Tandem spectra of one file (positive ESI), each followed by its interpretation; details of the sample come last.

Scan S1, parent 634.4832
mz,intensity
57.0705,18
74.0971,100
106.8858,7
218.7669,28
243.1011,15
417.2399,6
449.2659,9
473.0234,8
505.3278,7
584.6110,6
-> Small ions: 74.0971 C4H12N+, 57.0705 C4H9+. Ranked ion formulas (unconfirmed): C41H64NO4+ (36% of fragment height). Retention time: 688 s.

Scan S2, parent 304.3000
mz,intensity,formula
51.8981,1,
57.0705,4,C4H9+
58.0658,13,C3H8N+
62.9822,2,
71.0859,1,C5H11+
76.0726,1,
80.0501,23,C5H6N+
80.9484,7,
85.1015,1,
91.0547,33,C7H7+
129.9878,3,
212.2370,14,C14H30N+ loss of C7H8
217.2573,8,
269.1120,1,
304.2998,100,C21H38N+ precursor
-> [M]+ of C21H38N; probably Benzododecinium, CCCCCCCCCCCC[N+](C)(C)Cc1ccccc1 or a near isomer. (p = 0.70). Retention time: 682 s.
Chance of each structure for C21H38N [M]+: Benzododecinium, CCCCCCCCCCCC[N+](C)(C)Cc1ccccc1 (0.70); Cetylpyridinium, CCCCCCCCCCCCCCCC[n+]1ccccc1 (0.06); none of these (0.24)

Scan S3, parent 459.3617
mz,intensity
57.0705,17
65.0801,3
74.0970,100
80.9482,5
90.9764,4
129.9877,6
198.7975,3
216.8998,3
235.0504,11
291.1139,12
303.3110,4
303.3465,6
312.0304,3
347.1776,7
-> Small ions: 74.0970 C4H12N+, 57.0705 C4H9+. Ranked ion formulas (unconfirmed): C25H51N2O3S+ (48% of fragment height). Retention time: 686 s.

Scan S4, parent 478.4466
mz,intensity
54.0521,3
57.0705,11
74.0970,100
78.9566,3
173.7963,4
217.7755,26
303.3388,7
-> Small ions: 74.0970 C4H12N+, 57.0705 C4H9+. Retention time: 667 s.

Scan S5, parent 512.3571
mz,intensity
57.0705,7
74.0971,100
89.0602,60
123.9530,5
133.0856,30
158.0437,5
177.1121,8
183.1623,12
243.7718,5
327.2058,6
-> Small ions: 89.0602 C4H9O2+, 74.0971 C4H12N+, 57.0705 C4H9+. Often a marker: 89.0602 (polyethylene glycol unit); isomers are possible. Ranked ion formulas (unconfirmed): C28H50NO7+ (71% of fragment height). Retention time: 679 s.

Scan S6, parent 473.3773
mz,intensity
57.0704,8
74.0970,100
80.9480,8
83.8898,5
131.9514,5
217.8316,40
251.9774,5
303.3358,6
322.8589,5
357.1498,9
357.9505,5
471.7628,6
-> Small ions: 74.0970 C4H12N+, 57.0704 C4H9+. Retention time: 697 s.

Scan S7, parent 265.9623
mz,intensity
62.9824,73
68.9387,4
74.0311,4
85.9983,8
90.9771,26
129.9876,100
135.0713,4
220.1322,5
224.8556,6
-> Reads as inorganic or metal-containing ion. (p = 0.80). Retention time: 689 s.

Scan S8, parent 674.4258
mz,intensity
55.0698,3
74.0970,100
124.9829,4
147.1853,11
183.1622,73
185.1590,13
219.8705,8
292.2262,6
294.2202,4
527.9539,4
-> Small ions: 74.0970 C4H12N+. Ranked ion formulas (unconfirmed): C38H60NO9+ (54% of fragment height); C36H61NNaO9+ (60% of fragment height). Retention time: 670 s.

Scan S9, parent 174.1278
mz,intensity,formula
57.0704,2,C4H9+
64.0712,2,
73.0291,12,
84.0814,2,C5H10N+ loss of C7H6
102.0918,13,
106.0646,2,C7H8N+ loss of C5H8
118.0653,6,C8H8N+ loss of C4H8
132.0809,26,C9H10N+ loss of C3H6
144.0812,3,C10H10N+ loss of C2H6
145.0888,5,C10H11N+•
151.9388,2,
158.0971,3,C11H12N+ loss of CH4
159.0677,2,
159.1047,8,C11H13N+•
174.1277,100,C12H16N+ precursor
-> [M+H]+ of C12H15N, probably 2,2,4-Trimethyl-1,2-dihydroquinoline, CC1=CC(C)(C)Nc2ccccc21. Likely class: Quinolines and derivatives. (p = 0.76). Retention time: 685 s.
Chance of each structure for C12H15N [M+H]+: 2,2,4-Trimethyl-1,2-dihydroquinoline, CC1=CC(C)(C)Nc2ccccc21 (0.76); none of these (0.24)

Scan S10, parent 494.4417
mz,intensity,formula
51.9195,6,
57.0706,14,C4H9+
74.0970,100,C4H12N+
219.1232,28,C10H19O5+
266.3328,6,
303.3456,8,
-> Best ion formula, uncertain: C27H60NO6+. Another ion of the same compound would help confirm this. (p = 0.68). Retention time: 696 s.

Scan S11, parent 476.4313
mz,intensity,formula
57.0704,15,C4H9+
74.0970,100,
75.1005,4,
80.9480,4,
84.9321,4,
217.2524,16,
233.2272,4,C17H29+
303.3272,8,
331.7537,5,
-> Best ion formula, uncertain: C27H58NO5+. A better scan would help confirm this. (p = 0.70). Retention time: 691 s.

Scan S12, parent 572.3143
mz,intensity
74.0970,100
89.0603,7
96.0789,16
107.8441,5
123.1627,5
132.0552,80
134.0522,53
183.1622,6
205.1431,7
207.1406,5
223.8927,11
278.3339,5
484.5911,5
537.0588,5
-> Small ions: 89.0603 C4H9O2+, 74.0970 C4H12N+. Retention time: 660 s.

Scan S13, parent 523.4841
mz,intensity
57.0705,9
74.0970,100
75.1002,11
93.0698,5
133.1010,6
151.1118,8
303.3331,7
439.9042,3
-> Ranked ion formulas (unconfirmed): C32H63N2O3+ (64% of fragment height). The first would be C32H62N2O3 as [M+H]+. If C32H63N2O3+: peaks explained: 151.1118 C10H15O+, 133.1010 C10H13+, 93.0698 C7H9+, 74.0970 C4H12N+, 57.0705 C4H9+. Retention time: 669 s.

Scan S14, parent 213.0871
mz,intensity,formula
73.0290,100,C3H5O2+
141.0659,77,C6H9N2O2+ loss of C3H4O2
213.0873,51,C9H13N2O4+ precursor
-> Ion C9H13N2O4+, likely [M+H]+ of C9H12N2O4; structure open. (p = 0.84). Retention time: 679 s.
Chance of each structure for C9H12N2O4 [M+H]+: 3-[3-(2-carboxyethyl)imidazol-3-ium-1-yl]propanoic acid, O=C([O-])CC[n+]1ccn(CCC(=O)O)c1 (0.15); none of these (0.85)

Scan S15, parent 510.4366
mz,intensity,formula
57.0705,19,C4H9+
71.0862,20,C5H11+
73.0651,4,
74.0970,100,
85.1016,12,C6H13+
89.0603,72,
133.0862,27,
147.1855,8,
174.0090,4,
177.1119,7,
183.1620,34,
267.8942,4,
303.3303,4,
365.6704,3,
-> Best ion formula, uncertain: C27H60NO7+. (p = 0.76). Retention time: 669 s.

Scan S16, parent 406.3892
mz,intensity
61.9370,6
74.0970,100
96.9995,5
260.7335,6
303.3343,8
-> Best ion formula, uncertain: C23H52NO4+. (p = 0.71). Retention time: 692 s.

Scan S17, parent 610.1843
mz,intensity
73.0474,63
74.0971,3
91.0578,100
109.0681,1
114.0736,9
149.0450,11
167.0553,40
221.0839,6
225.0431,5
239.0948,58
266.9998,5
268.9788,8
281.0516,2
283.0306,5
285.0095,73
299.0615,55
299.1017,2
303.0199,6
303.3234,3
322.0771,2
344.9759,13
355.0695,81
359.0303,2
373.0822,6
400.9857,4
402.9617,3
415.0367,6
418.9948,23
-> Reads as siloxane background ion. (p = 0.95). Retention time: 689 s.

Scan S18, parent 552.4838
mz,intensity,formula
57.0706,11,C4H9+
74.0971,100,
89.0599,5,
217.9462,23,
217.9714,9,
303.3297,8,
407.9201,4,
538.4090,4,
-> Best ion formula, uncertain: C30H66NO7+. The call may need more than this one scan. (p = 0.58). Retention time: 663 s.

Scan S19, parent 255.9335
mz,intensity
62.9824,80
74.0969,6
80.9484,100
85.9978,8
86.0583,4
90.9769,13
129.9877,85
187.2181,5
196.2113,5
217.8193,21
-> Reads as inorganic or metal-containing ion. (p = 0.80). Retention time: 687 s.

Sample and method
Source given for the study: environmental samples
Acquired on: Q Exactive
Method: LC-MS/MS positive mode, Q Exactive
Setting: shipboard incubation experiment
Material: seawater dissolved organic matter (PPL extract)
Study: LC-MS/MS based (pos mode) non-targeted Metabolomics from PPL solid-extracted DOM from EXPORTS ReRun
Keywords: dom, EXPORTS, Marine Metabolomics
Accession: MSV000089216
